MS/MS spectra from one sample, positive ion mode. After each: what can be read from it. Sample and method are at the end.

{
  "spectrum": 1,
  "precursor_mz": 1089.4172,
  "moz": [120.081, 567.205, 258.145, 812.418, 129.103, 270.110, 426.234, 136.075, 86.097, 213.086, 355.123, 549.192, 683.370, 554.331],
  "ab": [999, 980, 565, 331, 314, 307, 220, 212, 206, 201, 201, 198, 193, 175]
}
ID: By mass alone: 129.103 C6H13N2O+, 120.081 C8H10N+, 86.097 C5H12N+. Possible markers: 120.081 (phenylalanine immonium), 86.097 (leucine or isoleucine immonium). Eluted at 301 s.

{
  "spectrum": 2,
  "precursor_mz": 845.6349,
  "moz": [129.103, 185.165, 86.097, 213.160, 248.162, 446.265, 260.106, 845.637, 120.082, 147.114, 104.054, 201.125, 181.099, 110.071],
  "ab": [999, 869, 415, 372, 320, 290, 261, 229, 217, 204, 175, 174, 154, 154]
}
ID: By mass alone: 120.082 C8H10N+, 110.071 C5H8N3+, 86.097 C5H12N+. Possible markers: 120.082 (phenylalanine immonium), 110.071 (histidine immonium), 86.097 (leucine or isoleucine immonium). Eluted at 238 s.

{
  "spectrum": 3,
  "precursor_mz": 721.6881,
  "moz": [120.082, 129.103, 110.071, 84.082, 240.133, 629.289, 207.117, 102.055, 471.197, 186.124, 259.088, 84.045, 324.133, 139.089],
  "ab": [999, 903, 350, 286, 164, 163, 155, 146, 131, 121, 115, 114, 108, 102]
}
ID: By mass alone: 120.082 C8H10N+, 102.055 C4H8NO2+, 84.082 C5H10N+, 84.045 C4H6NO+. Possible markers: 120.082 (phenylalanine immonium), 84.082 (lysine or pipecolate immonium). Eluted at 264 s.

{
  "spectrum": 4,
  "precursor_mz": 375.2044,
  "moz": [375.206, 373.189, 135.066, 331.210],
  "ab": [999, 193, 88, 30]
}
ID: Best ion formula, uncertain: C24H27N2O2+. This scan alone may not settle the call. Eluted at 282 s.

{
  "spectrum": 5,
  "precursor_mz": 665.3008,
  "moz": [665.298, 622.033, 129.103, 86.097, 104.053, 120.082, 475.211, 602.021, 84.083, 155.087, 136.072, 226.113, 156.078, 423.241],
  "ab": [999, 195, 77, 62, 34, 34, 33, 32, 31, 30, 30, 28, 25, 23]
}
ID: By mass alone: 129.103 C6H13N2O+, 120.082 C8H10N+, 86.097 C5H12N+. Possible markers: 120.082 (phenylalanine immonium), 86.097 (leucine or isoleucine immonium). Eluted at 239 s.

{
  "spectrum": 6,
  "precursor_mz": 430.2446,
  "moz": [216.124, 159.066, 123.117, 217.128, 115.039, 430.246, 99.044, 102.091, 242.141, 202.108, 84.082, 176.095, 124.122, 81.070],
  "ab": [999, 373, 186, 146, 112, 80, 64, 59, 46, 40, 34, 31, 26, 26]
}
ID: [M+H]+ of C21H35NO8, probably COC(=O)CCC(=O)OCCN1C(C)(C)CC(OC(=O)CCC(=O)OC)CC1(C)C. Estimated probability 0.78. Eluted at 205 s.
Fragment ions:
  99.044 C5H7O2+
  102.091 C5H12NO+
  115.039 C5H7O3+ (*C(=O)CCC(=O)OC)
  123.117 C9H15+
  159.066 C7H11O4+ (*CCOC(=O)CCC(=O)OC)
  202.108 C9H16NO4+
  216.124 C10H18NO4+
  242.141 C12H20NO4+
  430.246 C21H36NO8+ precursor
Possible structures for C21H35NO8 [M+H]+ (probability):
  78% COC(=O)CCC(=O)OCCN1C(C)(C)CC(OC(=O)CCC(=O)OC)CC1(C)C
  22% other

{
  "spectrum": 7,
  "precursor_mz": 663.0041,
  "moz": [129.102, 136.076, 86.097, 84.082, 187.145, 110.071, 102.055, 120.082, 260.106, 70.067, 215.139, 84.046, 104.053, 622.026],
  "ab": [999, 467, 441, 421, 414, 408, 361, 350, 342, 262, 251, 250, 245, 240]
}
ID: By mass alone: 120.082 C8H10N+, 110.071 C5H8N3+, 102.055 C4H8NO2+, 86.097 C5H12N+, 84.082 C5H10N+, 84.046 C4H6NO+. Possible markers: 120.082 (phenylalanine immonium), 110.071 (histidine immonium), 86.097 (leucine or isoleucine immonium). Eluted at 236 s.

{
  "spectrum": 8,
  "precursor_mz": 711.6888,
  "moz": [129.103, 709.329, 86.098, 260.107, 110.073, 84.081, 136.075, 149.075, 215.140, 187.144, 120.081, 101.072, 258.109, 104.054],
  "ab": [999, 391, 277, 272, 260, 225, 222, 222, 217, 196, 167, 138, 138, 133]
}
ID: By mass alone: 101.072 C4H9N2O+, 86.098 C5H12N+, 84.081 C5H10N+. Possible markers: 86.098 (leucine or isoleucine immonium), 84.081 (lysine or pipecolate immonium). Eluted at 239 s.

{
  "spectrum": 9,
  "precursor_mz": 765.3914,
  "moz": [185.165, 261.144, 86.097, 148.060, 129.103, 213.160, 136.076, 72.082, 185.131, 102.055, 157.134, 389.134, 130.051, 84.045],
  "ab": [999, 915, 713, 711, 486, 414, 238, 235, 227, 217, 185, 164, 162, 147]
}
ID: By mass alone: 130.051 C5H8NO3+, 102.055 C4H8NO2+, 86.097 C5H12N+, 84.045 C4H6NO+, 72.082 C4H10N+. Possible markers: 86.097 (leucine or isoleucine immonium). Eluted at 198 s.

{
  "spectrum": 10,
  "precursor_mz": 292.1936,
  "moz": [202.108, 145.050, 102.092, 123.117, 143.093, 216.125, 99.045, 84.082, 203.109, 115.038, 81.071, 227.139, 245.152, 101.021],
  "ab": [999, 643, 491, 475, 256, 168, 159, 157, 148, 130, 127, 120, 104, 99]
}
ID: By mass alone: 84.082 C5H10N+, 81.071 C6H9+. Possible markers: 84.082 (lysine or pipecolate immonium). Eluted at 190 s.

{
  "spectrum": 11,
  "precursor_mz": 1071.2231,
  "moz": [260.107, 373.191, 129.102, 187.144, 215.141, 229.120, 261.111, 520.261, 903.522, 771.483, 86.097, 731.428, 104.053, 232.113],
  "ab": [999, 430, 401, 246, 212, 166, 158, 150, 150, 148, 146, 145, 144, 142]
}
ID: By mass alone: 86.097 C5H12N+. Eluted at 238 s.

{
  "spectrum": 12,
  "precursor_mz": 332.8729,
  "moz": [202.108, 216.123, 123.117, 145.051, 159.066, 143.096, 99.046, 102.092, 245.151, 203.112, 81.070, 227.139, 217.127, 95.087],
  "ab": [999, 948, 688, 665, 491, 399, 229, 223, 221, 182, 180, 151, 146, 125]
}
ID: By mass alone: 123.117 C9H15+, 95.087 C7H11+, 81.070 C6H9+. Eluted at 205 s.

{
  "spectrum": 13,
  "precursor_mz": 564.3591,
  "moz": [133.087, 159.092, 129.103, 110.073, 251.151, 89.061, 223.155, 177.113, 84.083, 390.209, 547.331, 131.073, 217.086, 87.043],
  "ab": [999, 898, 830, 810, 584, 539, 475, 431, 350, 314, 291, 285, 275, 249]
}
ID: Ion formula C24H54NO13+; adduct and structure open. Class: Organooxygen compounds. This scan alone may not settle the call. Estimated probability 0.94. Eluted at 199 s.
Fragment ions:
  89.061 C4H9O2+
  133.087 C6H13O3+
  177.113 C8H17O4+
  217.086 C13H13O3+
  223.155 C10H23O5+
  251.151 C11H23O6+
  547.331 C24H51O13+ (loss of NH3)

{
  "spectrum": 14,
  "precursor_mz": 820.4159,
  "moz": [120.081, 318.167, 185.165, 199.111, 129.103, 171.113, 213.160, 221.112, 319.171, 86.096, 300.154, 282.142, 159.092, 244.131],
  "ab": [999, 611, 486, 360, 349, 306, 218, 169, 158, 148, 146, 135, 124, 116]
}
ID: By mass alone: 159.092 C10H11N2+, 129.103 C6H13N2O+, 120.081 C8H10N+, 86.096 C5H12N+. Possible markers: 120.081 (phenylalanine immonium). Eluted at 245 s.

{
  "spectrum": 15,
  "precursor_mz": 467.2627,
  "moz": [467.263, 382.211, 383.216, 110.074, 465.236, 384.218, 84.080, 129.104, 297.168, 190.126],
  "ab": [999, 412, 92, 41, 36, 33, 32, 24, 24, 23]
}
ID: Best ion formula, uncertain: C24H36N4NaO4+. Estimated probability 0.53. Eluted at 197 s.
Fragment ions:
  84.080 C5H10N+
  297.168 C15H22N4NaO+
  382.211 C20H29N3NaO3+ (loss of C4H7NO)
  467.263 C24H36N4NaO4+ precursor
Possible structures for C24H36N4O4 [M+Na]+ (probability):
  11% CCCNC(=O)N(C)CC1Oc2ncc(C3=CCCC3)cc2C(=O)N(C(C)CO)CC1C
  6% CC(C)NC(=O)N(C)CC1Oc2ccc(NC(=O)C3CC3)cc2C(=O)N(C(C)C)CC1C (in silico)
  4% CC(C)NC(=O)N1CCC(CC(=O)O)C(CCN2CC3CC(C2)c2cccc(=O)n2C3)C1
  79% other

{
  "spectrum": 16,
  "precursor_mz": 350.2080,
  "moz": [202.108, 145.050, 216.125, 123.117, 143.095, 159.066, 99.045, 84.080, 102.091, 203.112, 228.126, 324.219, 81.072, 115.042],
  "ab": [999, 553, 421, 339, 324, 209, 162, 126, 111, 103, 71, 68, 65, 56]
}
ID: C18H28N3O4+; most likely C18H27N3O4 as [M+H]+. No structure assigned. This scan alone may not settle the call. Estimated probability 0.75. Eluted at 190 s.
Fragment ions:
  84.080 C5H10N+
  99.045 C5H7O2+
  102.091 C5H12NO+
  123.117 C9H15+
  145.050 C6H9O4+
  159.066 C7H11O4+
  202.108 C9H16NO4+
  216.125 C10H18NO4+
Possible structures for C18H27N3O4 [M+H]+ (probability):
  6% Leu-Ala-Phe, CC(C)CC(N)C(=O)NC(C)C(=O)NC(Cc1ccccc1)C(=O)O
  6% Phe-Ala-Ile, CCC(C)C(NC(=O)C(C)NC(=O)C(N)Cc1ccccc1)C(=O)O
  4% Phe-Ile-Ala, CCC(C)C(NC(=O)C(N)Cc1ccccc1)C(=O)NC(C)C(=O)O
  4% Ala-Phe-Leu, CC(C)CC(NC(=O)C(Cc1ccccc1)NC(=O)C(C)N)C(=O)O
  4% Phe-Leu-Ala, CC(C)CC(NC(=O)C(N)Cc1ccccc1)C(=O)NC(C)C(=O)O
  76% other

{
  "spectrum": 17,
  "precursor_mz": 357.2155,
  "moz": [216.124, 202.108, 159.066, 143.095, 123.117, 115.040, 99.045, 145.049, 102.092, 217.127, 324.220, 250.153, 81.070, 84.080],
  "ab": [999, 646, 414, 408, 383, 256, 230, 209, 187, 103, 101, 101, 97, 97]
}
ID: Likely magnesium adduct ion: MgC17H34N2O2Cl+. Estimated probability 0.51. Eluted at 206 s.

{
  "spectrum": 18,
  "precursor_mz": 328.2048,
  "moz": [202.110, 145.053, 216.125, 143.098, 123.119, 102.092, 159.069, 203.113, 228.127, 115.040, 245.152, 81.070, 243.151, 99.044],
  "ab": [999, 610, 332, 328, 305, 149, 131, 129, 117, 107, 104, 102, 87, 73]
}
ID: By mass alone: 115.040 C5H7O3+, 81.070 C6H9+. Eluted at 194 s.

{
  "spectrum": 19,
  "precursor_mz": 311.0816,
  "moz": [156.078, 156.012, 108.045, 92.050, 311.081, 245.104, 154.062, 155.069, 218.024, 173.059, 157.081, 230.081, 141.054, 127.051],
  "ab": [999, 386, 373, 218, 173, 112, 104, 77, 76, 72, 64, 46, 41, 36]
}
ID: [M+H]+ of C12H14N4O4S, probably Sulfadimethoxine, COc1cc(NS(=O)(=O)c2ccc(N)cc2)nc(OC)n1. Estimated probability 0.79. Eluted at 231 s.
Fragment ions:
  92.050 C6H6N+ (*c1ccc(N)cc1)
  108.045 C6H6NO+
  154.062 C6H8N3O2+ (*Nc1cc(OC)nc(OC)n1)
  156.012 C6H6NO2S+ (*S(=O)(=O)c1ccc(N)cc1)
  156.078 C6H10N3O2+ (*Nc1cc(OC)nc(OC)n1)
  218.024 C6H8N3O4S+ (*S(=O)(=O)Nc1cc(OC)nc(OC)n1)
  245.104 C12H13N4O2+ (loss of H2O2S)
  311.081 C12H15N4O4S+ precursor
Possible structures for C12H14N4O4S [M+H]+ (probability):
  79% Sulfadimethoxine, COc1cc(NS(=O)(=O)c2ccc(N)cc2)nc(OC)n1
  9% sulphamoprine, COc1cc(OC)nc(NS(=O)(=O)c2ccc(N)cc2)n1
  5% Sulfadoxine, COc1ncnc(NS(=O)(=O)c2ccc(N)cc2)c1OC
  7% other

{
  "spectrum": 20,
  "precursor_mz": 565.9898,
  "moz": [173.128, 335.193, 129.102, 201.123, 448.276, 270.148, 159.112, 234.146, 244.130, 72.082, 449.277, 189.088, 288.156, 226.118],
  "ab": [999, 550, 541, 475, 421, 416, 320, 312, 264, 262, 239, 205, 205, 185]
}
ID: By mass alone: 72.082 C4H10N+. Eluted at 247 s.

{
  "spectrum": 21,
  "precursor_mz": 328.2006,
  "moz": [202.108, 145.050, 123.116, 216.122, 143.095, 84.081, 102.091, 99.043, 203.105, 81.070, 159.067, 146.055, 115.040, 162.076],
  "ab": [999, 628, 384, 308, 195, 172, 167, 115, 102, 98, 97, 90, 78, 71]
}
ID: By mass alone: 115.040 C5H7O3+, 84.081 C5H10N+. Possible markers: 84.081 (lysine or pipecolate immonium). Eluted at 195 s.

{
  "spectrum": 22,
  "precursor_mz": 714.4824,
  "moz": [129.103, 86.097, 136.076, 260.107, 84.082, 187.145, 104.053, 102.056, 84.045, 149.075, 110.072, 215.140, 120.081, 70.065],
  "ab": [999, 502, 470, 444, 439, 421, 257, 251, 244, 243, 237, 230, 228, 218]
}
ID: By mass alone: 120.081 C8H10N+, 102.056 C4H8NO2+, 86.097 C5H12N+, 84.082 C5H10N+, 84.045 C4H6NO+, 70.065 C4H8N+. Possible markers: 120.081 (phenylalanine immonium), 86.097 (leucine or isoleucine immonium), 84.082 (lysine or pipecolate immonium). Eluted at 236 s.

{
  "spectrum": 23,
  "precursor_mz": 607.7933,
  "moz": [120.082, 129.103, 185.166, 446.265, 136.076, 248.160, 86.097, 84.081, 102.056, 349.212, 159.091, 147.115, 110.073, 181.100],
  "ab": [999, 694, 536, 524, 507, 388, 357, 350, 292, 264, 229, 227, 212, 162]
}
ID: By mass alone: 120.082 C8H10N+, 102.056 C4H8NO2+, 86.097 C5H12N+, 84.081 C5H10N+. Possible markers: 120.082 (phenylalanine immonium), 86.097 (leucine or isoleucine immonium), 84.081 (lysine or pipecolate immonium). Eluted at 238 s.

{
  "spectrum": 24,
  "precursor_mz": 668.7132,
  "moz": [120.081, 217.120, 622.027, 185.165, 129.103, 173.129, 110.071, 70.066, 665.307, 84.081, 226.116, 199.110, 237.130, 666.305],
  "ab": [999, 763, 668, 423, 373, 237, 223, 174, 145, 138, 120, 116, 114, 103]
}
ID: By mass alone: 120.081 C8H10N+, 84.081 C5H10N+, 70.066 C4H8N+. Possible markers: 120.081 (phenylalanine immonium), 70.066 (proline immonium). Eluted at 246 s.

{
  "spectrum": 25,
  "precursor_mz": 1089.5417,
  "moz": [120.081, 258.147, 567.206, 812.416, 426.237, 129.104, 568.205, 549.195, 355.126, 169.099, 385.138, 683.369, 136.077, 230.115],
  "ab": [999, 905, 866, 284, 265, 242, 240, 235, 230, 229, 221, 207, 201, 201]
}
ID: By mass alone: 136.077 C8H10NO+, 129.104 C6H13N2O+, 120.081 C8H10N+. Possible markers: 136.077 (tyrosine immonium), 120.081 (phenylalanine immonium). Eluted at 302 s.

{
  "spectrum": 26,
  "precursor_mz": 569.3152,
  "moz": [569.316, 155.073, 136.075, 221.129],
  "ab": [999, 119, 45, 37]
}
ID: Ion formula C24H50NaO13+; adduct and structure open. Another ion of the same compound would help confirm this. Eluted at 200 s.

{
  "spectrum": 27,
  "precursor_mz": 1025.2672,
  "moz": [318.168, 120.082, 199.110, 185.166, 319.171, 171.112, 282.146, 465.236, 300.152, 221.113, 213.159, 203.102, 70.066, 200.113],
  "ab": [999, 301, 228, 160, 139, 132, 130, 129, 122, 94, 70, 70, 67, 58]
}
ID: By mass alone: 120.082 C8H10N+, 70.066 C4H8N+. Possible markers: 120.082 (phenylalanine immonium). Eluted at 244 s.

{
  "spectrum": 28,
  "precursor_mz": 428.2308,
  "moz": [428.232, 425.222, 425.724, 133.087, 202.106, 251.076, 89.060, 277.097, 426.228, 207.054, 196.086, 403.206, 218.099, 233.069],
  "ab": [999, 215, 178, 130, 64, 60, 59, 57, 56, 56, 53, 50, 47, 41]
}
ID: By mass alone: 133.087 C6H13O3+, 89.060 C4H9O2+. Possible markers: 133.087 (polyethylene glycol unit), 89.060 (polyethylene glycol unit). Eluted at 221 s.

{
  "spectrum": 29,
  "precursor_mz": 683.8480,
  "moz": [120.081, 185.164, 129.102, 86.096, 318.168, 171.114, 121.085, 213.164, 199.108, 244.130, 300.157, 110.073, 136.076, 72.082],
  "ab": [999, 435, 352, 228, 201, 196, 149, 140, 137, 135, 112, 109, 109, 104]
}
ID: By mass alone: 86.096 C5H12N+, 72.082 C4H10N+. Possible markers: 86.096 (leucine or isoleucine immonium). Eluted at 245 s.

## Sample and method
Organism or sample type: Mus musculus
MS platform: impact
Preparation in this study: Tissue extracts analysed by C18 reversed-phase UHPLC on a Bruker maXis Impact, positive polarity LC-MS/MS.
Sample: method: C18 RP-UHPLC positive maXis Impact; material: vagina; treatment: Trichomonas colonization
Accession: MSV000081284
